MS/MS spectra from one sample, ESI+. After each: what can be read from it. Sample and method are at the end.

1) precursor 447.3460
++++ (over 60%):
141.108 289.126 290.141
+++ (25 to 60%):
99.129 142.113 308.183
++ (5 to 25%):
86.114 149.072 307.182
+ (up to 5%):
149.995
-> Ion formula probably C28H47O4+. A better scan would help confirm this. Much of the strong signal is not assigned to this ion. Retention time: 1959 s.

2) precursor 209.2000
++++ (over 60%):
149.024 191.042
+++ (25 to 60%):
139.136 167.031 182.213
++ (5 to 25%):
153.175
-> Ion formula probably C13H25N2+. A better scan would help confirm this. Much of the strong signal is not assigned to this ion. Retention time: 1951 s.

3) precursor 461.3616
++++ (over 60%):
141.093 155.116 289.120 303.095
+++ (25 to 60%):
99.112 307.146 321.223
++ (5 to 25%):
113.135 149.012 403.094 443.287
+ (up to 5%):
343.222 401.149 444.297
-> Ion formula probably C29H49O4+. This ion alone may not settle the call. Much of the strong signal is not assigned to this ion. Retention time: 1891 s.

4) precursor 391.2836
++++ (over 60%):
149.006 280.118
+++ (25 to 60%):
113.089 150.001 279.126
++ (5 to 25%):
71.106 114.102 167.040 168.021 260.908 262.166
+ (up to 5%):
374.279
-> Ion formula probably C24H39O4+. A better scan would help confirm this. Much of the strong signal is not assigned to this ion. Retention time: 1946 s.

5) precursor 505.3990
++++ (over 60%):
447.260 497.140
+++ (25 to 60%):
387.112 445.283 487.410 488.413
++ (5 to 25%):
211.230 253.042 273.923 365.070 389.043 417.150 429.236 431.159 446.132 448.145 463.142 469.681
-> Ion formula probably C30H53N2O4+. A better scan would help confirm this. Much of the strong signal is not assigned to this ion. Retention time: 1896 s.

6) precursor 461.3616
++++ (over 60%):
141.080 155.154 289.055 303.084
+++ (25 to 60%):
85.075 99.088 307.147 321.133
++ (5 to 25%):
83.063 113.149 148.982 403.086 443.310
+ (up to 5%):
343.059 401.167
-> By mass alone: 155.154 C9H19N2+, 85.075 C4H9N2+. Retention time: 1871 s.

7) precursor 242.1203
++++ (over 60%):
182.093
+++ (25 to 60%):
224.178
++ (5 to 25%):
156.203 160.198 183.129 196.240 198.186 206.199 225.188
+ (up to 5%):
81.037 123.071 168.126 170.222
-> Ion formula probably C12H20NO2S+. A better scan would help confirm this. Much of the strong signal is not assigned to this ion. Retention time: 1949 s.

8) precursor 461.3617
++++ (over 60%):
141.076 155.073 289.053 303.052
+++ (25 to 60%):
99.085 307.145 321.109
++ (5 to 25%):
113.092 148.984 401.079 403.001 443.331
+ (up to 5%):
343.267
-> Ion formula probably C29H49O4+. A better scan would help confirm this. Much of the strong signal is not assigned to this ion. Retention time: 1953 s.

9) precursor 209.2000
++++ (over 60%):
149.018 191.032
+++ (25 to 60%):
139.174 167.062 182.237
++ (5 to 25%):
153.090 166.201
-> Ion formula probably C13H25N2+. A better scan would help confirm this. Much of the strong signal is not assigned to this ion. Retention time: 1931 s.

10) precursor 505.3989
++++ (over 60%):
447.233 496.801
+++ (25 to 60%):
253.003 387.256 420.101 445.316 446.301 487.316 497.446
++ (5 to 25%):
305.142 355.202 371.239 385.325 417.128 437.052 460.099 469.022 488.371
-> Ion formula probably C30H53N2O4+. A better scan would help confirm this. Much of the strong signal is not assigned to this ion. Retention time: 1917 s.

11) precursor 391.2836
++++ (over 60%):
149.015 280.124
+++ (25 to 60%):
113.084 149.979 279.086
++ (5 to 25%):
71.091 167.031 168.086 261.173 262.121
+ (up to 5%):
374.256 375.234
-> Ion formula probably C24H39O4+. A better scan would help confirm this. Much of the strong signal is not assigned to this ion. Retention time: 1874 s.

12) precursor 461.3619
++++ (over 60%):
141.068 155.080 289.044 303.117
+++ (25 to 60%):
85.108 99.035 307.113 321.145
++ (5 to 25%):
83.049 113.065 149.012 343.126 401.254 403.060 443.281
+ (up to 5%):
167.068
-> Ion formula probably C29H49O4+. This ion alone may not settle the call. Much of the strong signal is not assigned to this ion. Retention time: 1932 s.

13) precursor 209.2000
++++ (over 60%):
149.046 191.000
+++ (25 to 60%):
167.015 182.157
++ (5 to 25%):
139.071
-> Likely siloxane background ion. (p = 0.95). Retention time: 1921 s.

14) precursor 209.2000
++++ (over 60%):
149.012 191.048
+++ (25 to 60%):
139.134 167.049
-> Likely siloxane background ion. A better scan would help confirm this. (p = 0.93). Retention time: 1869 s.

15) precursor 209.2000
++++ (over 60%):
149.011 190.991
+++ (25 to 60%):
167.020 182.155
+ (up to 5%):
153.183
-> Ion formula probably C13H25N2+. A better scan would help confirm this. Much of the strong signal is not assigned to this ion. Retention time: 1900 s.

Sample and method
Mass spectrometer: LTQ Velos ETD
Study design: Cerebrospinal fluid from patients with undiagnosed diseases, their relatives and a reference population of people with no known metabolic disease was analysed by lipidomics and metabolomics. Each patient is compared against the reference population to find outlying metabolites and lipids.
Run type: blank
Method: LC-MS/MS lipidomics, positive mode
Data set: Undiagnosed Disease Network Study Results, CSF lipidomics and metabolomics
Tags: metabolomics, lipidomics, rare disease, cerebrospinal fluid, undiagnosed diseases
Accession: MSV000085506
